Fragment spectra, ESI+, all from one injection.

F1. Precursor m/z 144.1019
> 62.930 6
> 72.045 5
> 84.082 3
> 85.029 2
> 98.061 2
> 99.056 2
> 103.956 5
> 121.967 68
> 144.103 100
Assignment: By mass alone: 84.082 C5H10N+, 72.045 C3H6NO+. Retention 5.5 min.

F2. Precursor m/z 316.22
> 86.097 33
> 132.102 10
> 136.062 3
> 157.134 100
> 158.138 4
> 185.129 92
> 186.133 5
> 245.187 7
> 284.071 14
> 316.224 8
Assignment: By mass alone: 132.102 C6H14NO2+, 86.097 C5H12N+. Commonly read as 86.097 (leucine or isoleucine immonium), though other structures fit. Retention 5.5 min.

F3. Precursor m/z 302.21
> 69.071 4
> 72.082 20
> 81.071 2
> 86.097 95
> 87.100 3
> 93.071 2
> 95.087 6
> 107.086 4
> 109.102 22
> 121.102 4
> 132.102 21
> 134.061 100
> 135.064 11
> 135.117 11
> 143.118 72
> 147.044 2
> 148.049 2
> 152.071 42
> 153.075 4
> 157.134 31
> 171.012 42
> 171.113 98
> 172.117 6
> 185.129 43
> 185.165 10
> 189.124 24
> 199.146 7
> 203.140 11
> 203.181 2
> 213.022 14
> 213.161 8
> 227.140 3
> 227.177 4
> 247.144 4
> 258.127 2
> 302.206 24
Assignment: By mass alone: 157.134 C8H17N2O+, 109.102 C8H13+, 86.097 C5H12N+. Commonly read as 86.097 (leucine or isoleucine immonium), though other structures fit. Retention 5.8 min.

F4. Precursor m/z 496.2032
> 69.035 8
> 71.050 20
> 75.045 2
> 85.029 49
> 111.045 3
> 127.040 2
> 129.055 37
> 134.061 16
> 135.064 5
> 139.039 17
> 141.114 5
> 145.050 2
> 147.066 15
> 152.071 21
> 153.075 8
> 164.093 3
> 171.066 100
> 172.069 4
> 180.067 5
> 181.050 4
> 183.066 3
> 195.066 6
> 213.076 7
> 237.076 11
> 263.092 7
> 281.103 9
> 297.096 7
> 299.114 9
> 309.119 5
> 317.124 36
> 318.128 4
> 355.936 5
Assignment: By mass alone: 152.071 C8H10NO2+, 129.055 C6H9O3+, 85.029 C4H5O2+. Retention 6.0 min.

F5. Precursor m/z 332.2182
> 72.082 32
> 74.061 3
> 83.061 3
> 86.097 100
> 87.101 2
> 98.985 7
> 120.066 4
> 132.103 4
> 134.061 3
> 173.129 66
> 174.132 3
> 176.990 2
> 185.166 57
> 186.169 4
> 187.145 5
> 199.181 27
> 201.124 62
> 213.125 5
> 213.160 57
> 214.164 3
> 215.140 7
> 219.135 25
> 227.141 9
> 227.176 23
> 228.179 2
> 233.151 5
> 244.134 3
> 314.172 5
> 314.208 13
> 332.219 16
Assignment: By mass alone: 86.097 C5H12N+, 72.082 C4H10N+. Commonly read as 86.097 (leucine or isoleucine immonium), though other structures fit. Retention 5.5 min.

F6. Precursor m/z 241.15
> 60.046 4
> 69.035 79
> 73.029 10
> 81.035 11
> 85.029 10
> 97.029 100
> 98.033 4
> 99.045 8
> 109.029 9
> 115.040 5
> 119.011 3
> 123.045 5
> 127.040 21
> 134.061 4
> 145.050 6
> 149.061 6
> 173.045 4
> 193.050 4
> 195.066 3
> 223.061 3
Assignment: Unassigned. Retention 6.1 min.

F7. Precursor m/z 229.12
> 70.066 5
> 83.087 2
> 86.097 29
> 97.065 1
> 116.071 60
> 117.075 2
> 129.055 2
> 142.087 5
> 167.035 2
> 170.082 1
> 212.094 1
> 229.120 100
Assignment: By mass alone: 142.087 C7H12NO2+, 116.071 C5H10NO2+, 86.097 C5H12N+. Commonly read as 86.097 (leucine or isoleucine immonium), though other structures fit. Retention 5.8 min.

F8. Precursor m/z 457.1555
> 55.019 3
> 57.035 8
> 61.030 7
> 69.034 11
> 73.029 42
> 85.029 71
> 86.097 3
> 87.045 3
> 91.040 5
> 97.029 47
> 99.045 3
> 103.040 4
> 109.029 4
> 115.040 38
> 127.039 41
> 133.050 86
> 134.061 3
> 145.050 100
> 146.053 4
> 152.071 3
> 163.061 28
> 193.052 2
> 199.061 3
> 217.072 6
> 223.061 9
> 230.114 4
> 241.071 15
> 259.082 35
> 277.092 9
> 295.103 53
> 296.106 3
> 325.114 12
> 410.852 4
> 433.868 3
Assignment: By mass alone: 97.029 C5H5O2+, 85.029 C4H5O2+, 73.029 C3H5O2+. Retention 6.0 min.

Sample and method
Sample origin: Avena barbata
MS platform: Q Exactive
Study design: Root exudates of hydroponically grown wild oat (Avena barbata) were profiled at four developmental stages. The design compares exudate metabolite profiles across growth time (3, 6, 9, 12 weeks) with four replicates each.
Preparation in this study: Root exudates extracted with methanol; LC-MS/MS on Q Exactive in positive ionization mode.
Setting: hydroponic culture
Extract: methanol
Time: 9 weeks
Method: positive mode, MS/MS, Q Exactive
Material: root exudate
Data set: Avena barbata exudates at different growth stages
